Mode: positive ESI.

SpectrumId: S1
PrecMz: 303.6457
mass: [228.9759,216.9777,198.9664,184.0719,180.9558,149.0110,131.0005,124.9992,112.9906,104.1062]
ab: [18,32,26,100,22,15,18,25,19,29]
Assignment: Not annotated. RT 6.8 min.

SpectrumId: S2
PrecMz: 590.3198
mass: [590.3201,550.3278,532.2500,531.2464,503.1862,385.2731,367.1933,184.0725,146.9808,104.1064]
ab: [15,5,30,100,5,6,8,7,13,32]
assignment: [null,"C30H49NO6P+ (HNaO lost)",null,"C27H41NaO7P+ (C3H9N lost)",null,"C25H37O3+",null,null,"C2H5NaO4P+","C5H14NO+"]
Assignment: A weak lead: LPC 22:6, C30H50NO7P, [M+Na]+. Estimated probability 0.62. RT 6.8 min.

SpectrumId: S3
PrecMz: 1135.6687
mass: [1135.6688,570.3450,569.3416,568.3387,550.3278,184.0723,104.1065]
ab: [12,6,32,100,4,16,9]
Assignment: Ion formula C60H101N2O14P2+; adduct and structure open. Some main peaks are unassigned, so the spectrum may be mixed. RT 6.8 min.

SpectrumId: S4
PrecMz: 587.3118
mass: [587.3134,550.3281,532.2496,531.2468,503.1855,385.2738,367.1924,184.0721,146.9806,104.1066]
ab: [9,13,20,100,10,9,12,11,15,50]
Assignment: Precursor loses C4H8 to 531.2468. Small ions: 104.1066 C5H14NO+. RT 6.9 min.

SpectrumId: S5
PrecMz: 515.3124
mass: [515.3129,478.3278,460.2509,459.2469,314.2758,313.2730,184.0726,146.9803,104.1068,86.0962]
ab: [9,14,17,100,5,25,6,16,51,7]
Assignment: Small ions: 104.1068 C5H14NO+, 86.0962 C5H12N+. RT 7.0 min.

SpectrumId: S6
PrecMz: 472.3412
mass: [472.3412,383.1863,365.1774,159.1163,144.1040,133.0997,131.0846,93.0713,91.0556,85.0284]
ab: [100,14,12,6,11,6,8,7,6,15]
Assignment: Ion formula C29H46NO4+; adduct and structure open. This scan alone may not settle the call. RT 7.1 min.

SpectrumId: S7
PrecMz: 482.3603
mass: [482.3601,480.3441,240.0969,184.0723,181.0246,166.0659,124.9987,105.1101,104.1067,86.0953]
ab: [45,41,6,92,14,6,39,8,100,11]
assignment: ["C24H53NO6P+ (precursor)",null,null,"C5H15NO4P+","C5H10O5P+",null,"C2H6O4P+",null,"C5H14NO+","C5H12N+"]
Assignment: Probably LPC O-16:0, C24H52NO6P, as [M+H]+. Estimated probability 0.75. RT 7.2 min.

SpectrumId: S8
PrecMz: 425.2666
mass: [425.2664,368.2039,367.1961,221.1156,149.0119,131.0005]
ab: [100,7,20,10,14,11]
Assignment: Tentative composition C27H37O4+. This scan alone may not settle the call. RT 8.0 min.

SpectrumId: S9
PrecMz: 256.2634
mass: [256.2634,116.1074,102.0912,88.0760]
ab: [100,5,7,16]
assignment: ["C16H34NO+ (precursor)","C6H14NO+","C5H12NO+","C4H10NO+"]
Assignment: [M+H]+ of C16H33NO; probably Palmitamide, CCCCCCCCCCCCCCCC(N)=O or a near isomer. Likely class: Fatty Acyls. Estimated probability 0.77. RT 8.3 min.
Ranked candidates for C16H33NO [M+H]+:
- 77% Palmitamide, CCCCCCCCCCCCCCCC(N)=O
- 23% something else

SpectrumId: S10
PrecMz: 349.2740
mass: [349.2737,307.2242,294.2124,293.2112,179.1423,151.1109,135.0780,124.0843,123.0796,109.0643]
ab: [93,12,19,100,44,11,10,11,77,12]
assignment: ["C22H37O3+ (precursor)","C19H31O3+ (C3H6 lost)",null,"C18H29O3+ (C4H8 lost)","C12H19O+","C10H15O+",null,null,"C8H11O+","C7H9O+"]
Assignment: Likely formula C22H36O3 ([M+H]+, ion C22H37O3+). Estimated probability 0.78. RT 8.7 min.
Ranked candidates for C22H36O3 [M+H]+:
- 31% CCCC=Cc1oc(CCCCCCCCCCC(=O)O)c(C)c1C
- 69% something else

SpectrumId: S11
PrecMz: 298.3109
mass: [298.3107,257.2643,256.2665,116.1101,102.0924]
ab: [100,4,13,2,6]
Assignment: Tentative composition C19H40NO+. This scan alone may not settle the call. RT 9.3 min.

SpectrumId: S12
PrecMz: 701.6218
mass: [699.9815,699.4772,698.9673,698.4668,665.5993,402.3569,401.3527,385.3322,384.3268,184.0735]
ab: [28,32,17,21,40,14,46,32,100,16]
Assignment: Precursor loses 2 H2O to 665.5993. RT 9.6 min.

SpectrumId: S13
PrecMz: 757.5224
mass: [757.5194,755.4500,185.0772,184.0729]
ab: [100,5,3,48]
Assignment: Tentative composition C41H75NO9P+. What was isolated is the M+1 isotope of that ion. Estimated probability 0.63. RT 9.9 min.

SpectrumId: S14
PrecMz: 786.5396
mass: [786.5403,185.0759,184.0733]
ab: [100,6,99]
assignment: ["C46H77NO7P+ (precursor)",null,"C5H15NO4P+"]
Assignment: Tentative composition C46H77NO7P+. This scan alone may not settle the call. Estimated probability 0.69. RT 10.1 min.

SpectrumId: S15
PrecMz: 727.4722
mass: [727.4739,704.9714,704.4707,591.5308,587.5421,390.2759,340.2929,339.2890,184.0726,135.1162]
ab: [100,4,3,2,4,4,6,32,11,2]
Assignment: Small ions: 135.1162 C10H15+. RT 10.1 min.

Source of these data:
Source given for the study: food metagenome
Instrument: maXis
Run details: material: food; method: C18 reverse phase, positive ESI, maXis Impact HD; extract: ethanol-water
Title: GFOP - Food - Plate1-26;28
